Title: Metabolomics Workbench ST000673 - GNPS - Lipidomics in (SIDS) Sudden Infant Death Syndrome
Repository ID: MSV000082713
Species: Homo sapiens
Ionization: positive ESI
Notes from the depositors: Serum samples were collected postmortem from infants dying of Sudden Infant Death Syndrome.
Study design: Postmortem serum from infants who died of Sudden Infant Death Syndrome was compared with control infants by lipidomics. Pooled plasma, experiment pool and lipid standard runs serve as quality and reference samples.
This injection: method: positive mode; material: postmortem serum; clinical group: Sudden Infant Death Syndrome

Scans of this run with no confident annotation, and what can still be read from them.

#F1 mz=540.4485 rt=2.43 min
(89.061 59)
(133.086 120)
(177.112 67)
(221.139 16)
(239.148 17)
(283.176 21) <C13H23N4O3+>
(327.201 481) <C15H27N4O4+>
(469.405 33)
(487.413 31)
(505.424 186)
(523.427 205)
(540.447 999) <precursor>
Interpretation: Best ion formula, uncertain: C29H58N5O4+. The call may need more than this one scan.

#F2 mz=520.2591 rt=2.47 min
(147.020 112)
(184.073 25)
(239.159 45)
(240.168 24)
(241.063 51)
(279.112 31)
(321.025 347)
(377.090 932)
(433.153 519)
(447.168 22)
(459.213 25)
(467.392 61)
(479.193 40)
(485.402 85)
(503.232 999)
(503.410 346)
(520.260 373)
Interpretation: Unknown.

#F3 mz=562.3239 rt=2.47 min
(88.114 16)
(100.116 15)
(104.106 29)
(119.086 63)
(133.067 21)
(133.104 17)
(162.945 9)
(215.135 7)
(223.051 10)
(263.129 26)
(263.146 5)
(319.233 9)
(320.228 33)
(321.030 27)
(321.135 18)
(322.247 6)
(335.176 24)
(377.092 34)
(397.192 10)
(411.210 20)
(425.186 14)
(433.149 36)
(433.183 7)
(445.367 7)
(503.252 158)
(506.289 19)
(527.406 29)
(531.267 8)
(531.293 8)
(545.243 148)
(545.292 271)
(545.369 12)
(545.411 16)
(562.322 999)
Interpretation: Losses from the precursor: C3H9N to 503.252. Fragments with one fitting formula: 119.086 C9H11+, 104.106 C5H14NO+.

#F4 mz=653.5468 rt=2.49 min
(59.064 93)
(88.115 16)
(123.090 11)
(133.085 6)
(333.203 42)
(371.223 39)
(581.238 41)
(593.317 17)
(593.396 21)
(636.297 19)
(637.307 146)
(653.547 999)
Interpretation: Ion formula C38H73N2O6+; adduct and structure open. This ion alone may not settle the call.

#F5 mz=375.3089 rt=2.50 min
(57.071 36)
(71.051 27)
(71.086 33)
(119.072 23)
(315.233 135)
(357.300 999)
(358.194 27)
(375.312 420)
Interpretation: Losses from the precursor: H2O to 357.300. Tentative formulas, best first: C21H43O5+ (49% of fragment height). Top candidate: [M+H]+ of C21H42O5.

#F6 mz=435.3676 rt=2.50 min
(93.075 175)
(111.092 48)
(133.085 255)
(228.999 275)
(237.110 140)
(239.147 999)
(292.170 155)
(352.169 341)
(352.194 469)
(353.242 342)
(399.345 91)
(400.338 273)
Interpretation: Ion formula C24H51O6+; adduct and structure open. A better scan would help confirm this.

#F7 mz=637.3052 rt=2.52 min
(337.025 47)
(393.087 53) <C15H23O8P2+>
(469.118 38) <C21H27O8P2+>
(525.182 171) <C25H35O8P2+>
(581.244 585) <C29H43O8P2+>
(637.305 999) <precursor>
Interpretation: Best ion formula, uncertain: C33H51O8P2+. This ion alone may not settle the call.

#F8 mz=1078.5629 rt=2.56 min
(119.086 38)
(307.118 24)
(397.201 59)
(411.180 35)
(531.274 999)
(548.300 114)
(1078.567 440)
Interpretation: Best ion formula, uncertain: C66H80NO12+. This ion alone may not settle the call. Some main peaks are unassigned, so the spectrum may be mixed.
